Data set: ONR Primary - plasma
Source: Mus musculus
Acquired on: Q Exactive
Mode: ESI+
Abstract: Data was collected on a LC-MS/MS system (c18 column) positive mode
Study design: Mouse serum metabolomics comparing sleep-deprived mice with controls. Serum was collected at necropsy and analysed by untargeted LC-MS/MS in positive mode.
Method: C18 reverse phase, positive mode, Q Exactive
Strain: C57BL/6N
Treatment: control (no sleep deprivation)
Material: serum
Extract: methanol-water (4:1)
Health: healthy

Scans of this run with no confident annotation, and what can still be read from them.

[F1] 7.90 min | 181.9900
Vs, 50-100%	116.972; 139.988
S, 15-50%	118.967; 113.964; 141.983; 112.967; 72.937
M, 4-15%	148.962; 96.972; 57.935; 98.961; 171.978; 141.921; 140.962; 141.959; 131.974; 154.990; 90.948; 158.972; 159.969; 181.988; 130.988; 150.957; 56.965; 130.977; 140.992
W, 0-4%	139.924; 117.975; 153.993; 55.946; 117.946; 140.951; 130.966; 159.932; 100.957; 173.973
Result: Reads as inorganic or metal-containing ion. Confidence 0.80.

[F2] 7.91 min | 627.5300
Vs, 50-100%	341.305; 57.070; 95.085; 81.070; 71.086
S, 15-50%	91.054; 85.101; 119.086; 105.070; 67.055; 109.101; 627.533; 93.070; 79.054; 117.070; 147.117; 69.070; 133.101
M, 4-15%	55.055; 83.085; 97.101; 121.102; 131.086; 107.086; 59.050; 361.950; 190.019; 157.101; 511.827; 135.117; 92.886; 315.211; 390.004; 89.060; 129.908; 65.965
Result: Fragments with one fitting formula: 157.101 C12H13+, 147.117 C11H15+, 135.117 C10H15+, 133.101 C10H13+, 131.086 C10H11+, 121.102 C9H13+, 119.086 C9H11+, 117.070 C9H9+, 109.101 C8H13+, 107.086 C8H11+, 105.070 C8H9+, 97.101 C7H13+, 95.085 C7H11+, 93.070 C7H9+, 91.054 C7H7+, 89.060 C4H9O2+, 85.101 C6H13+, 83.085 C6H11+, 81.070 C6H9+, 79.054 C6H7+, 71.086 C5H11+, 69.070 C5H9+, 67.055 C5H7+, 59.050 C3H7O+, 57.070 C4H9+, 55.055 C4H7+.

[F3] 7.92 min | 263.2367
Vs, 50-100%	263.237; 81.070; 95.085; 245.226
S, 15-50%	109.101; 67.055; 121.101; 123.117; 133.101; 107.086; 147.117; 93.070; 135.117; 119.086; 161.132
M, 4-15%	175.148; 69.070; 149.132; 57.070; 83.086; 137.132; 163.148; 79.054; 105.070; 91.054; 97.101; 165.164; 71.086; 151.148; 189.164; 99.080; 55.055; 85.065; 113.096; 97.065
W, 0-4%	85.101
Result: Composition C18H31O+; not identified further. Confidence 1.00.
Peak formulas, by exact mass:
  263.237 C18H31O+ (precursor)
  245.226 C18H29+ loss of H2O
  189.164 C14H21+ loss of C4H10O
  175.148 C13H19+ loss of C5H12O
  165.164 C12H21+ loss of C6H10O
  163.148 C12H19+ loss of C6H12O
  161.132 C12H17+ loss of C6H14O
  151.148 C11H19+ loss of C7H12O
  149.132 C11H17+ loss of C7H14O
  147.117 C11H15+ loss of C7H16O
  137.132 C10H17+ loss of C8H14O
  135.117 C10H15+ loss of C8H16O
  133.101 C10H13+ loss of C8H18O
  123.117 C9H15+ loss of C9H16O
  121.101 C9H13+ loss of C9H18O
  119.086 C9H11+ loss of C9H20O
  113.096 C7H13O+ loss of C11H18
  109.101 C8H13+ loss of C10H18O
  107.086 C8H11+ loss of C10H20O
  105.070 C8H9+ loss of C10H22O
  99.080 C6H11O+ loss of C12H20
  97.101 C7H13+ loss of C11H18O
  97.065 C6H9O+ loss of C12H22
  95.085 C7H11+ loss of C11H20O
  93.070 C7H9+ loss of C11H22O
  91.054 C7H7+ loss of C11H24O
  85.101 C6H13+ loss of C12H18O
  85.065 C5H9O+ loss of C13H22
  83.086 C6H11+ loss of C12H20O
  81.070 C6H9+ loss of C12H22O
  79.054 C6H7+ loss of C12H24O
  71.086 C5H11+ loss of C13H20O
  69.070 C5H9+ loss of C13H22O
  67.055 C5H7+ loss of C13H24O
  57.070 C4H9+
  55.055 C4H7+

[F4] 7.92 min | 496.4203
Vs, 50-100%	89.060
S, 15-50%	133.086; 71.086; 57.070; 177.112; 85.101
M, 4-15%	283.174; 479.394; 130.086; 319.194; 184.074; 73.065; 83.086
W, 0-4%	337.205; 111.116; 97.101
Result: [M+NH4]+ of C26H54O7; a weak lead is 3,6,9,12,15,18-Hexaoxadotriacontan-1-ol, CCCCCCCCCCCCCCOCCOCCOCCOCCOCCOCCO or something close to it. Confidence 0.58.
Possible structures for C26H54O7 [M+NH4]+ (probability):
  3,6,9,12,15,18-Hexaoxadotriacontan-1-ol, CCCCCCCCCCCCCCOCCOCCOCCOCCOCCOCCO: 0.58
  something else: 0.42
Peak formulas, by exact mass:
  479.394 C26H55O7+ loss of NH3
  283.174 C12H27O7+
  85.101 C6H13+
  83.086 C6H11+
  73.065 C4H9O+
  71.086 C5H11+
  57.070 C4H9+

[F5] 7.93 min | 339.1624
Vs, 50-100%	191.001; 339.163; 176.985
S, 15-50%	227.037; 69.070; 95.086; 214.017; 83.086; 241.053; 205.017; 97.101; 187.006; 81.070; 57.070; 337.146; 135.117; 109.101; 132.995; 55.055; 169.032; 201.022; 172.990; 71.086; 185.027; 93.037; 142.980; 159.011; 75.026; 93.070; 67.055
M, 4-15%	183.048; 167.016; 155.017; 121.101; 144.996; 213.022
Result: Fragments with one fitting formula: 135.117 C10H15+, 121.101 C9H13+, 109.101 C8H13+, 97.101 C7H13+, 95.086 C7H11+, 93.070 C7H9+, 83.086 C6H11+, 81.070 C6H9+, 71.086 C5H11+, 69.070 C5H9+, 67.055 C5H7+, 57.070 C4H9+, 55.055 C4H7+.

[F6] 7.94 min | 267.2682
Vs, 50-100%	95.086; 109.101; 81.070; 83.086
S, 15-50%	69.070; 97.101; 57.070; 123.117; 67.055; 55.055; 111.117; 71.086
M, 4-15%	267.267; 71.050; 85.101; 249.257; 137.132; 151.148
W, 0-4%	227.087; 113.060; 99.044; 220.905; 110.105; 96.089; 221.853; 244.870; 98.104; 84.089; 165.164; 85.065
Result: Composition C18H35O+; not identified further. Confidence 1.00.
Peak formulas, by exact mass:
  267.267 C18H35O+ (precursor)
  249.257 C18H33+ loss of H2O
  151.148 C11H19+ loss of C7H16O
  137.132 C10H17+ loss of C8H18O
  123.117 C9H15+ loss of C9H20O
  111.117 C8H15+ loss of C10H20O
  109.101 C8H13+ loss of C10H22O
  97.101 C7H13+ loss of C11H22O
  95.086 C7H11+ loss of C11H24O
  85.101 C6H13+ loss of C12H22O
  83.086 C6H11+ loss of C12H24O
  81.070 C6H9+ loss of C12H26O
  71.086 C5H11+ loss of C13H24O
  71.050 C4H7O+ loss of C14H28
  69.070 C5H9+ loss of C13H26O
  67.055 C5H7+
  57.070 C4H9+
  55.055 C4H7+

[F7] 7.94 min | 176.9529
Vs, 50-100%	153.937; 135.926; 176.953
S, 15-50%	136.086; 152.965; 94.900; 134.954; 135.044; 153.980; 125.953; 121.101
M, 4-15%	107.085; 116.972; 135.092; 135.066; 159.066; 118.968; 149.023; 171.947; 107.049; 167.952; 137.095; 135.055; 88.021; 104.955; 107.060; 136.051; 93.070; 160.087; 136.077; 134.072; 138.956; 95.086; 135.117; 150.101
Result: Not annotated.

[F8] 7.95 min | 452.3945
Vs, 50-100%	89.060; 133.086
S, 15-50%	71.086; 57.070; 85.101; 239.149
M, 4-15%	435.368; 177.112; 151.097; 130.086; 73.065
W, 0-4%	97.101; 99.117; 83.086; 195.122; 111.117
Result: [M+NH4]+ of C24H50O6; a weak lead is CCCCCCCCCCCCCCOCCOCCOCCOCCOCCO or something close to it. Confidence 0.55.
Possible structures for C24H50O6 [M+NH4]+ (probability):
  CCCCCCCCCCCCCCOCCOCCOCCOCCOCCO: 0.55
  something else: 0.45
Peak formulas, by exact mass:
  435.368 C24H51O6+ loss of NH3
  239.149 C10H23O6+
  151.097 C6H15O4+
  85.101 C6H13+
  73.065 C4H9O+
  71.086 C5H11+
  57.070 C4H9+

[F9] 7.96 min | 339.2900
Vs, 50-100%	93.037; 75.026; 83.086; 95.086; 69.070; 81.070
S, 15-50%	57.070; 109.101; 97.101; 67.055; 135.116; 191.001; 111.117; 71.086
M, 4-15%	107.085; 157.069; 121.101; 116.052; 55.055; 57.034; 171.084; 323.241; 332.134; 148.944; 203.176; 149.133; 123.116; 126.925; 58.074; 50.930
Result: Best ion formula, uncertain: C21H39O3+. Confidence 0.89.
Peak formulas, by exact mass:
  149.133 C11H17+ loss of C10H22O3
  135.116 C10H15+
  123.116 C9H15+
  121.101 C9H13+
  111.117 C8H15+
  109.101 C8H13+
  107.085 C8H11+
  97.101 C7H13+
  95.086 C7H11+
  83.086 C6H11+
  81.070 C6H9+
  71.086 C5H11+
  69.070 C5H9+
  67.055 C5H7+
  57.070 C4H9+
  57.034 C3H5O+
  55.055 C4H7+

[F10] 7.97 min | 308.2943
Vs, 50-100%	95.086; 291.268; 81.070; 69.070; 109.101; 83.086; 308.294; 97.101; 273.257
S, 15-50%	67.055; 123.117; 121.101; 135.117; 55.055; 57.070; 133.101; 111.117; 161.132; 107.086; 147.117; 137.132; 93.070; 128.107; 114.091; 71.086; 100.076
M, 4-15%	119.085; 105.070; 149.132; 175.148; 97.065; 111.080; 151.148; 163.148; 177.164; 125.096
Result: Ion C20H38NO+, likely [M+H]+ of C20H37NO; structure open. Confidence 0.75.
Peak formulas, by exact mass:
  308.294 C20H38NO+ (precursor)
  291.268 C20H35O+ loss of NH3
  273.257 C20H33+ loss of H2O + NH3
  177.164 C13H21+ loss of C7H17NO
  163.148 C12H19+ loss of C8H19NO
  161.132 C12H17+ loss of C8H21NO
  151.148 C11H19+ loss of C9H19NO
  149.132 C11H17+ loss of C9H21NO
  147.117 C11H15+ loss of C9H23NO
  137.132 C10H17+ loss of C10H21NO
  135.117 C10H15+ loss of C10H23NO
  133.101 C10H13+ loss of C10H25NO
  128.107 C7H14NO+ loss of C13H24
  125.096 C8H13O+ loss of C12H25N
  123.117 C9H15+ loss of C11H23NO
  121.101 C9H13+ loss of C11H25NO
  119.085 C9H11+ loss of C11H27NO
  114.091 C6H12NO+ loss of C14H26
  111.117 C8H15+ loss of C12H23NO
  111.080 C7H11O+ loss of C13H27N
  109.101 C8H13+ loss of C12H25NO
  107.086 C8H11+
  105.070 C8H9+
  100.076 C5H10NO+
  97.101 C7H13+
  97.065 C6H9O+
  95.086 C7H11+
  93.070 C7H9+
  83.086 C6H11+
  81.070 C6H9+
  71.086 C5H11+
  69.070 C5H9+
  67.055 C5H7+
  57.070 C4H9+
  55.055 C4H7+

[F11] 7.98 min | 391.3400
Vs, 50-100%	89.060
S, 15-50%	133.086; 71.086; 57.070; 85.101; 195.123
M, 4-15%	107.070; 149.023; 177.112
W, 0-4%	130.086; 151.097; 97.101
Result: [M+H]+ of C22H46O5; a weak lead is 2-[2-[2-(2-tetradecoxyethoxy)ethoxy]ethoxy]ethanol, CCCCCCCCCCCCCCOCCOCCOCCOCCO or something close to it. Confidence 0.65.
Possible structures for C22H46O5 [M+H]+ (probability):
  2-[2-[2-(2-tetradecoxyethoxy)ethoxy]ethoxy]ethanol, CCCCCCCCCCCCCCOCCOCCOCCOCCO: 0.65
  something else: 0.35
Peak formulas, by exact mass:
  195.123 C8H19O5+ loss of C14H28
  107.070 C4H11O3+
  85.101 C6H13+
  71.086 C5H11+
  57.070 C4H9+

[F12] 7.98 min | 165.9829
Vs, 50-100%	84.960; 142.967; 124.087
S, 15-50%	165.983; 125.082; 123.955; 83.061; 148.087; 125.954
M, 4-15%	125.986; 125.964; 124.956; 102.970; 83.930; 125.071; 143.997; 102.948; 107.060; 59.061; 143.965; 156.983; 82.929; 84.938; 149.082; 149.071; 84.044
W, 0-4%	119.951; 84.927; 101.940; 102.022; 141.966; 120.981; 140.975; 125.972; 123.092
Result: Unassigned.

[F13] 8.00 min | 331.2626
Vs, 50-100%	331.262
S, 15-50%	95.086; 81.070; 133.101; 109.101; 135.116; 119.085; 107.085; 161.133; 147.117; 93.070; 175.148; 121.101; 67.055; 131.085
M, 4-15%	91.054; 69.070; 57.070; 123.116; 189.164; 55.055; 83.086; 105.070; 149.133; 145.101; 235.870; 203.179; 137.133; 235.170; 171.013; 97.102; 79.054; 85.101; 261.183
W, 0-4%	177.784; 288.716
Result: A weak lead: FA 22:4;O, C22H36O3, [M+H-H2O]+. Confidence 0.82.
Peak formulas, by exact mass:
  331.262 C22H35O2+ (precursor)
  235.170 C15H23O2+ loss of C7H12
  203.179 C15H23+ loss of C7H12O2
  189.164 C14H21+ loss of C8H14O2
  175.148 C13H19+ loss of C9H16O2
  161.133 C12H17+ loss of C10H18O2
  149.133 C11H17+ loss of C11H18O2
  147.117 C11H15+ loss of C11H20O2
  145.101 C11H13+ loss of C11H22O2
  137.133 C10H17+ loss of C12H18O2
  135.116 C10H15+ loss of C12H20O2
  133.101 C10H13+ loss of C12H22O2
  131.085 C10H11+
  123.116 C9H15+
  121.101 C9H13+
  119.085 C9H11+
  109.101 C8H13+
  107.085 C8H11+
  105.070 C8H9+
  97.102 C7H13+
  95.086 C7H11+
  93.070 C7H9+
  91.054 C7H7+
  85.101 C6H13+
  83.086 C6H11+
  81.070 C6H9+
  79.054 C6H7+
  69.070 C5H9+
  67.055 C5H7+
  57.070 C4H9+
  55.055 C4H7+

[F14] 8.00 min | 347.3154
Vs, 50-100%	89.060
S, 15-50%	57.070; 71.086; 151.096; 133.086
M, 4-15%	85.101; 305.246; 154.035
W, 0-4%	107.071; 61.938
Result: [M+H]+ of C20H42O4; a weak lead is 2-[2-(2-tetradecoxyethoxy)ethoxy]ethanol, CCCCCCCCCCCCCCOCCOCCOCCO or something close to it. Confidence 0.55.
Possible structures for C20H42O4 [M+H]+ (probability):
  2-[2-(2-tetradecoxyethoxy)ethoxy]ethanol, CCCCCCCCCCCCCCOCCOCCOCCO: 0.55
  something else: 0.45
Peak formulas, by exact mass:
  151.096 C6H15O4+ loss of C14H28
  85.101 C6H13+
  71.086 C5H11+
  57.070 C4H9+

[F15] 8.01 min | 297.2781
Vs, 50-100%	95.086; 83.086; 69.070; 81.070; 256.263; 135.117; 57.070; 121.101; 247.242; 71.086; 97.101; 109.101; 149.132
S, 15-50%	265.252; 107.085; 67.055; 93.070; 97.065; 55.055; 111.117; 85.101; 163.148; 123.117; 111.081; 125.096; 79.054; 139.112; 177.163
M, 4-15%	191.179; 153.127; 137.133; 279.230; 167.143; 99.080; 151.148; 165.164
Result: A weak lead: FA 18:1 methyl ester, C19H36O2, [M+H]+. Confidence 0.64.
Peak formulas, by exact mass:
  265.252 C18H33O+ loss of CH4O
  247.242 C18H31+ loss of CH6O2
  167.143 C11H19O+ loss of C8H18O
  165.164 C12H21+ loss of C7H16O2
  163.148 C12H19+ loss of C7H18O2
  153.127 C10H17O+ loss of C9H20O
  151.148 C11H19+ loss of C8H18O2
  149.132 C11H17+ loss of C8H20O2
  139.112 C9H15O+ loss of C10H22O
  137.133 C10H17+ loss of C9H20O2
  135.117 C10H15+ loss of C9H22O2
  125.096 C8H13O+ loss of C11H24O
  123.117 C9H15+ loss of C10H22O2
  121.101 C9H13+ loss of C10H24O2
  111.117 C8H15+ loss of C11H22O2
  111.081 C7H11O+ loss of C12H26O
  109.101 C8H13+ loss of C11H24O2
  107.085 C8H11+ loss of C11H26O2
  99.080 C6H11O+ loss of C13H26O
  97.101 C7H13+
  97.065 C6H9O+
  95.086 C7H11+
  93.070 C7H9+
  85.101 C6H13+
  83.086 C6H11+
  81.070 C6H9+
  79.054 C6H7+
  71.086 C5H11+
  69.070 C5H9+
  67.055 C5H7+
  57.070 C4H9+
  55.055 C4H7+
